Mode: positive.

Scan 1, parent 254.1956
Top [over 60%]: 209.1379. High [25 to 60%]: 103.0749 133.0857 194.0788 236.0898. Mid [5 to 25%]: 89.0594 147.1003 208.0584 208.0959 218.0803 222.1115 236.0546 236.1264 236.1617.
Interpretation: Ion C11H28NO5+, likely [M+NH4]+ of C11H24O5; structure open. Likely class: Organooxygen compounds. Retention time: 152 s.
Assigned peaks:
89.0594: C4H9O2+ loss of C7H19NO3
103.0749: C5H11O2+ loss of C6H17NO3
133.0857: C6H13O3+ loss of C5H15NO2
209.1379: C9H21O5+ loss of C2H7N
Candidates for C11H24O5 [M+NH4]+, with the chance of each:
1-[2-[2-(2-ethoxyethoxy)ethoxy]ethoxy]-2-methoxyethane, CCOCCOCCOCCOCCOC 0.15
none of these 0.85

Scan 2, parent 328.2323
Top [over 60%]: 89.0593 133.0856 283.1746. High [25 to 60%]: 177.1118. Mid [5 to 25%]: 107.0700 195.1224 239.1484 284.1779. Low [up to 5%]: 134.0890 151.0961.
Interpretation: Ion C14H34NO7+, likely [M+NH4]+ of C14H30O7; structure open. Likely class: Organooxygen compounds. Retention time: 158 s.
Assigned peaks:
89.0593: C4H9O2+
107.0700: C4H11O3+
133.0856: C6H13O3+ loss of C8H21NO4
151.0961: C6H15O4+ loss of C8H19NO3
177.1118: C8H17O4+ loss of C6H17NO3
195.1224: C8H19O5+ loss of C6H15NO2
239.1484: C10H23O6+ loss of C4H11NO
283.1746: C12H27O7+ loss of C2H7N
Candidates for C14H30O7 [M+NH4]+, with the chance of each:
CCOCCOCCOCCOCCOCCOCCO 0.61
none of these 0.39

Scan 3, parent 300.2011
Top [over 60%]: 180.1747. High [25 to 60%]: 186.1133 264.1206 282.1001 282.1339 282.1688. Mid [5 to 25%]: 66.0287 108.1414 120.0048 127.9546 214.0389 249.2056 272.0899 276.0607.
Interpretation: Best ion formula, uncertain: C12H30NO7+. A better scan would help confirm this. Retention time: 159 s.

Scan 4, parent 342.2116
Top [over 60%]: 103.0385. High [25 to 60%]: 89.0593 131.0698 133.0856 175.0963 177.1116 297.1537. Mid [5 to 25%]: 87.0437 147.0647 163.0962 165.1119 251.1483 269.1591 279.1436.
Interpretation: [M+NH4]+ of C14H28O8; a weak lead is CCOC(=O)COCCOCCOCCOCCOCCO or something close to it. Retention time: 160 s.
Assigned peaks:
87.0437: C4H7O2+
89.0593: C4H9O2+
103.0385: C4H7O3+
131.0698: C6H11O3+
133.0856: C6H13O3+
147.0647: C6H11O4+ loss of C8H21NO4
163.0962: C7H15O4+ loss of C7H17NO4
165.1119: C7H17O4+ loss of C7H15NO4
175.0963: C8H15O4+ loss of C6H17NO4
177.1116: C8H17O4+ loss of C6H15NO4
251.1483: C11H23O6+ loss of C3H9NO2
269.1591: C11H25O7+ loss of C3H7NO
279.1436: C12H23O7+ loss of C2H9NO
297.1537: C12H25O8+ loss of C2H7N
Candidates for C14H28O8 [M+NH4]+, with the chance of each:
CCOC(=O)COCCOCCOCCOCCOCCO 0.42
none of these 0.58

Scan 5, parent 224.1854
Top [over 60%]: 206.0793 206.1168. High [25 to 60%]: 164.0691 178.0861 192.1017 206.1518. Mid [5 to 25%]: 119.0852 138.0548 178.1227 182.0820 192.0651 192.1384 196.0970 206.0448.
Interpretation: Formula: undetermined. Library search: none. Retention time: 163 s.

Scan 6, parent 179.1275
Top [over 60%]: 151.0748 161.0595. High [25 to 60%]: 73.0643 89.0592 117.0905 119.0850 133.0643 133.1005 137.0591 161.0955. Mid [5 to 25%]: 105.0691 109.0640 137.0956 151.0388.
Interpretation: Composition C8H19O4+; not identified further. Retention time: 165 s.

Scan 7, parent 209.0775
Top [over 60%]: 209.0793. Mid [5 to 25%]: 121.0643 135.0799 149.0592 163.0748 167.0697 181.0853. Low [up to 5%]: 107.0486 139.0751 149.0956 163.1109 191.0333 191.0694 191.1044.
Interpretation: Ion C11H13O4+, likely [M+H]+ of C11H12O4; structure open. Retention time: 166 s.
Assigned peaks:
107.0486: C7H7O+ loss of C4H6O3
121.0643: C8H9O+ loss of C3H4O3
135.0799: C9H11O+ loss of C2H2O3
149.0592: C9H9O2+ loss of C2H4O2
163.0748: C10H11O2+ loss of CH2O2
167.0697: C9H11O3+ loss of C2H2O
181.0853: C10H13O3+ loss of CO
191.0694: C11H11O3+ loss of H2O
209.0793: precursor

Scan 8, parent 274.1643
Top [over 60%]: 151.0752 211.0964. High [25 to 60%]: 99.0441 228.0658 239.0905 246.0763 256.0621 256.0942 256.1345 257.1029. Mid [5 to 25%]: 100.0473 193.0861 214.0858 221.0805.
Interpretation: By mass alone: 99.0441 C5H7O2+. Formula: undetermined. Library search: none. Retention time: 173 s.

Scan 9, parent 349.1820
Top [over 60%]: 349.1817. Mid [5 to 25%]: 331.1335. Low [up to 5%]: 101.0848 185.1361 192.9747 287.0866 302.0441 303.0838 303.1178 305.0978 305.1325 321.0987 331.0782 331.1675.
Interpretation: Composition C14H30NaO8+; not identified further. This ion alone may not settle the call. Retention time: 181 s.

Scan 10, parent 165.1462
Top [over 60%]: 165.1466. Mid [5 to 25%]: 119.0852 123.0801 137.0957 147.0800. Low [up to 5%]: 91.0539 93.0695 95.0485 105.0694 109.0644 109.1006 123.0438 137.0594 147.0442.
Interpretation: Best ion formula, uncertain: C11H18N+. The selected precursor is its M+1 isotope peak. Retention time: 185 s.

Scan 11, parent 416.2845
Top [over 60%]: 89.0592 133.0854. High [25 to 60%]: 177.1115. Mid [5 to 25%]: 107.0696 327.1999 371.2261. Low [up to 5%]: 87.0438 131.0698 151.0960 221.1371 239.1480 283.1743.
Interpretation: Ion C18H42NO9+, likely [M+NH4]+ of C18H38O9; structure open. Likely class: Organooxygen compounds. Retention time: 187 s.
Assigned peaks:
89.0592: C4H9O2+
107.0696: C4H11O3+
133.0854: C6H13O3+
177.1115: C8H17O4+
283.1743: C12H27O7+ loss of C6H15NO2
327.1999: C14H31O8+ loss of C4H11NO
371.2261: C16H35O9+ loss of C2H7N
Candidates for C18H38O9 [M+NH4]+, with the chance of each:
3,6,9,12,15,18,21,24-octaoxahexacosan-1-ol, CCOCCOCCOCCOCCOCCOCCOCCOCCO 0.41
none of these 0.59

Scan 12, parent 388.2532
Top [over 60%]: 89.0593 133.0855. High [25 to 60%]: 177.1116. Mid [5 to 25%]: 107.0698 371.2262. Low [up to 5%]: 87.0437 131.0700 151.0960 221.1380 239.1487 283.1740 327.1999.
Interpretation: Likely Octaethylene glycol, OCCOCCOCCOCCOCCOCCOCCOCCO (C16H34O9, [M+NH4]+). Likely class: Organooxygen compounds. Retention time: 189 s.
Assigned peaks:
89.0593: C4H9O2+ from *CCOCCO
107.0698: C4H11O3+ from *OCCOCCO
133.0855: C6H13O3+ from *CCOCCOCCO
177.1116: C8H17O4+ from *CCOCCOCCOCCO
327.1999: C14H31O8+ from *OCCOCCOCCOCCOCCOCCOCCO
371.2262: C16H35O9+ loss of NH3
Candidates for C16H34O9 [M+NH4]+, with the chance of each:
Octaethylene glycol, OCCOCCOCCOCCOCCOCCOCCOCCO 0.89
none of these 0.11

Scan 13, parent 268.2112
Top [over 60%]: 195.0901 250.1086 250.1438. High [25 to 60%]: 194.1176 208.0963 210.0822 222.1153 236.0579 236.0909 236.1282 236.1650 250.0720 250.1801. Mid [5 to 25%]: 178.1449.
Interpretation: Best ion formula, uncertain: C12H30NO5+. A better scan would help confirm this. Retention time: 195 s.

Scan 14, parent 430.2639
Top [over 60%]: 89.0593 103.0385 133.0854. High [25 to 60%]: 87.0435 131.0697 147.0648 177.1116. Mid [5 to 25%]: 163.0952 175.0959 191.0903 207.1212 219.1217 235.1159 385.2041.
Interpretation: Tentatively CCOC(=O)COCCOCCOCCOCCOCCOCCOCCO (C18H36O10, [M+NH4]+). Likely class: Carboxylic acids and derivatives. Retention time: 198 s.
Assigned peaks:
87.0435: C4H7O2+
89.0593: C4H9O2+
103.0385: C4H7O3+
131.0697: C6H11O3+
133.0854: C6H13O3+
147.0648: C6H11O4+
163.0952: C7H15O4+
175.0959: C8H15O4+
177.1116: C8H17O4+
191.0903: C8H15O5+
207.1212: C9H19O5+
219.1217: C10H19O5+
235.1159: C10H19O6+ loss of C8H21NO4
385.2041: C16H33O10+ loss of C2H7N
Candidates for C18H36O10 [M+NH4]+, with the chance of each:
CCOC(=O)COCCOCCOCCOCCOCCOCCOCCO 0.69
COC(=O)CCOCCOCCOCCOCCOCCOCCOCCO 0.05
none of these 0.26

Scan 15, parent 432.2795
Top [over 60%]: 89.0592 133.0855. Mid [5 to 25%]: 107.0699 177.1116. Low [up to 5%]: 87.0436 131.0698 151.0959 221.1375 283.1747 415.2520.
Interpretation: Likely Nonaethylene glycol, OCCOCCOCCOCCOCCOCCOCCOCCOCCO (C18H38O10, [M+NH4]+). Likely class: Organooxygen compounds. Retention time: 205 s.
Assigned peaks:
87.0436: C4H7O2+
89.0592: C4H9O2+ from *CCOCCO
107.0699: C4H11O3+ from *OCCOCCO
133.0855: C6H13O3+ from *CCOCCOCCO
177.1116: C8H17O4+ from *CCOCCOCCOCCO
415.2520: C18H39O10+ loss of NH3
Candidates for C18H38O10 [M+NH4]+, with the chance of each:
Nonaethylene glycol, OCCOCCOCCOCCOCCOCCOCCOCCOCCO 0.88
none of these 0.12

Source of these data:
Source given for the study: environmental samples
Mass spectrometer: LTQ Orbitrap Elite
Material: aerosol
Latitude and longitude as deposited: 32.63 N, 117.14 W
Setting: coastal air
Method: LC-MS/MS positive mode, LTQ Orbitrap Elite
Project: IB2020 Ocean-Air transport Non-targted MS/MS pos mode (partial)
